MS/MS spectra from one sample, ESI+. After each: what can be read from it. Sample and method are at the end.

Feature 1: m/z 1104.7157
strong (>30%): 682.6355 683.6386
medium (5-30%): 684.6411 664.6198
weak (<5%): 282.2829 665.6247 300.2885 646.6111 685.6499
[M+H]+ of C54H106NO19P; a weak lead is MIPC-D (C24), CCCCCCCCCCCCCCCCCCCCCC(O)C(O)C(=O)NC(COP(=O)(O)OC1C(O)C(O)C(O)C(O)C1OC1OC(CO)C(O)C(O)C1O)C(O)C(O)CCCCCCCCCCCCCC or something close to it. Confidence 0.52. Retention time: 430 s.
Fragment ions: 682.6355 = C42H84NO5+
Possible structures for C54H106NO19P [M+H]+ (probability): MIPC-D (C24), CCCCCCCCCCCCCCCCCCCCCC(O)C(O)C(=O)NC(COP(=O)(O)OC1C(O)C(O)C(O)C(O)C1OC1OC(CO)C(O)C(O)C1O)C(O)C(O)CCCCCCCCCCCCCC 17%; other 83%

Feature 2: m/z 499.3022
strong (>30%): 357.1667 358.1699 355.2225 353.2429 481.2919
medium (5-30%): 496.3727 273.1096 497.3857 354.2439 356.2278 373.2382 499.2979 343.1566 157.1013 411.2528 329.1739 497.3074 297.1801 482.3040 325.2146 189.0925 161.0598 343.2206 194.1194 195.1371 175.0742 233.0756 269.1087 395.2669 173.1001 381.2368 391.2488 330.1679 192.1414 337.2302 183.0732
Tentative composition C28H44NaO6+. Retention time: 408 s.

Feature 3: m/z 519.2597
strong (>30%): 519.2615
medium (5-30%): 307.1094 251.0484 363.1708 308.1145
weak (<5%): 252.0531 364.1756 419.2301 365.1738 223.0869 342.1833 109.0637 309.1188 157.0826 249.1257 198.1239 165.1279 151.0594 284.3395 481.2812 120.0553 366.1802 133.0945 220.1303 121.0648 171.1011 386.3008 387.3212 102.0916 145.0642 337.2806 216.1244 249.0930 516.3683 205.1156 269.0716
Tentative composition C24H40N4NaO5S+. Another ion of the same compound would help confirm this. Confidence 0.71. Retention time: 418 s.

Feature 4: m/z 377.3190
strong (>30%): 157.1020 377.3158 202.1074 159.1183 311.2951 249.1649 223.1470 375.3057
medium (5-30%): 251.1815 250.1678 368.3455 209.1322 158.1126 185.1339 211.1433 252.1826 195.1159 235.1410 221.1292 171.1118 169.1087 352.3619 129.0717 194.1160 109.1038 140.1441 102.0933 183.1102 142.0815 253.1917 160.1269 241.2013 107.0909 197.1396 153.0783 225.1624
Fragments with one fitting formula: 159.1183 C12H15+, 157.1020 C12H13+, 140.1441 C9H18N+. Retention time: 418 s.

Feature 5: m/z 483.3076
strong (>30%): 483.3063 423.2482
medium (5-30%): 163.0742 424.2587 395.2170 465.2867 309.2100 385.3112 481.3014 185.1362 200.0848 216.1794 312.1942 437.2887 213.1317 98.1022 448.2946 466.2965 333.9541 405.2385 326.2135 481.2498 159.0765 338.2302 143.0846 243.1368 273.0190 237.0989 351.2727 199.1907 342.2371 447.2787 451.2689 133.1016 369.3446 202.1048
Tentative composition C28H44NaO5+. Another ion of the same compound would help confirm this. Retention time: 412 s.

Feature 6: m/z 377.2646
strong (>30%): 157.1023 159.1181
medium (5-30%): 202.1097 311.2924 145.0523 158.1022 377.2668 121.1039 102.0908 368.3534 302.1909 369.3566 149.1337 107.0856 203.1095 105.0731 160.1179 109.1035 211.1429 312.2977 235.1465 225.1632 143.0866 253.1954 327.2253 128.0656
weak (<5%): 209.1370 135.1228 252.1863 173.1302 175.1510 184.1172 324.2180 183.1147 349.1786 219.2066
Ion formula C21H38NaO4+; adduct and structure open. Another ion of the same compound would help confirm this. Retention time: 415 s.

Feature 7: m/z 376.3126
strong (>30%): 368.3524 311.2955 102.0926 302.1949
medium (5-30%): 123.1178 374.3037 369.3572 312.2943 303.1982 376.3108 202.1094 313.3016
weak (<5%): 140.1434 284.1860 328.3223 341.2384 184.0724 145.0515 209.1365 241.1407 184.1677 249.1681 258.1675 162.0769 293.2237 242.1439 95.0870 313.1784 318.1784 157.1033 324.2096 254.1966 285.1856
Fragments with one fitting formula: 123.1178 C9H15+, 102.0926 C5H12NO+. Retention time: 425 s.

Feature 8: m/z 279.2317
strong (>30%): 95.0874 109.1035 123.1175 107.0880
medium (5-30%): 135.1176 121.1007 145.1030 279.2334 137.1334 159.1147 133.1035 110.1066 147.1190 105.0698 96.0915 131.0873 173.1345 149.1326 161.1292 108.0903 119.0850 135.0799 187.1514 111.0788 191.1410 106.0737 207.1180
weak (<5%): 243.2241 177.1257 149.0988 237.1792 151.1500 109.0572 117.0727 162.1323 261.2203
Ion formula C18H31O2+; adduct and structure open. This scan alone may not settle the call. Much of the strong signal is not assigned to this ion. Retention time: 422 s.

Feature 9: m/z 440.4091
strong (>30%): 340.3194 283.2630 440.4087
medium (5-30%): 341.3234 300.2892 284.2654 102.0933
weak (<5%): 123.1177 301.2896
Ion formula C27H54NO3+; adduct and structure open. This scan alone may not settle the call. Retention time: 402 s.

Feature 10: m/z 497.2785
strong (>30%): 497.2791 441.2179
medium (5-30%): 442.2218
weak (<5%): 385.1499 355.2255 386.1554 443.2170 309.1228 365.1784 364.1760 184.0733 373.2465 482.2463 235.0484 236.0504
Tentatively Cc1c(C)c(S(=O)(=O)NC(N)=NCCCC(N)C(=O)OC(C)(C)C)c(C)c2c1OC(C)(C)CC2 (C24H40N4O5S, [M+H]+). This scan alone may not settle the call. Confidence 0.53. Retention time: 419 s.
Fragment ions: 441.2179 = C20H33N4O5S+ loss of C4H8; 497.2791 = C24H41N4O5S+ (precursor)
Possible structures for C24H40N4O5S [M+H]+ (probability): Cc1c(C)c(S(=O)(=O)NC(N)=NCCCC(N)C(=O)OC(C)(C)C)c(C)c2c1OC(C)(C)CC2 53%; other 47%

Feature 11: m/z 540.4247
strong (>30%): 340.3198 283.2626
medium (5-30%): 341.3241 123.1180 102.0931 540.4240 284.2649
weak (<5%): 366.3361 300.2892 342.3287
Tentative composition C31H58NO6+. This scan alone may not settle the call. Retention time: 408 s.

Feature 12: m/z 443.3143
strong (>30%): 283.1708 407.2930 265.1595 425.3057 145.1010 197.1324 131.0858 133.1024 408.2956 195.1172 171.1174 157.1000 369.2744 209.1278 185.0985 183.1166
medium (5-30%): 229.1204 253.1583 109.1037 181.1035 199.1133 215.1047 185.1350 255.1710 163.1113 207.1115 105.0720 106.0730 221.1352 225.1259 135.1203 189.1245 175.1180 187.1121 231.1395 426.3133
Ion formula C28H43O4+; adduct and structure open. Retention time: 408 s.

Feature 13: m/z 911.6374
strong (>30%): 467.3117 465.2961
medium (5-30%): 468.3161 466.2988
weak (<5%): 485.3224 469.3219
Tentative composition C56H88NaO8+. Confidence 0.77. Retention time: 407 s.
Fragment ions: 465.2961 = C28H42NaO4+; 467.3117 = C28H44NaO4+

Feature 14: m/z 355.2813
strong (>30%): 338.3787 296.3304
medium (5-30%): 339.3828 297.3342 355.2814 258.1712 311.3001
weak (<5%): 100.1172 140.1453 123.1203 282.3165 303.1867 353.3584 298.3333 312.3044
Tentative composition C21H39O4+. This scan alone may not settle the call. Much of the strong signal is not assigned to this ion. Retention time: 425 s.

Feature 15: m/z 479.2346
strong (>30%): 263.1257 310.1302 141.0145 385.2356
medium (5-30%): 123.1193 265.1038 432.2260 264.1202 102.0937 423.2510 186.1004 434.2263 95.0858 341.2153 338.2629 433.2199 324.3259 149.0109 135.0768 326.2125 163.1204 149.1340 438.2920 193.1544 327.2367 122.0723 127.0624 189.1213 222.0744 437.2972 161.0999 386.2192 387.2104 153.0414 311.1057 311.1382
C22H36N2NaO8+; most likely C22H36N2O8 as [M+Na]+. No structure assigned. This scan alone may not settle the call. Confidence 0.84. Retention time: 404 s.
Fragment ions: 95.0858 = C7H11+; 135.0768 = C4H11N2O3+; 149.1340 = C11H17+; 163.1204 = C8H16N2Na+; 193.1544 = C8H21N2O3+; 222.0744 = C9H13NNaO4+; 264.1202 = C12H19NNaO4+; 310.1302 = C15H20NO6+ loss of C7H16NNaO2; 385.2356 = C19H33N2O6+ loss of C3H3NaO2; 386.2192 = C19H32NO7+ loss of C3H4NNaO; 387.2104 = C16H32N2NaO7+ loss of C6H4O; 432.2260 = C21H33N2NaO6+•

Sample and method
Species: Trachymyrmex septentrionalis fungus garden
MS platform: maXis
Extract: dichloromethane:methanol 2:1
Method: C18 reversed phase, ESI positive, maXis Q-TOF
Material: fungus garden
Title: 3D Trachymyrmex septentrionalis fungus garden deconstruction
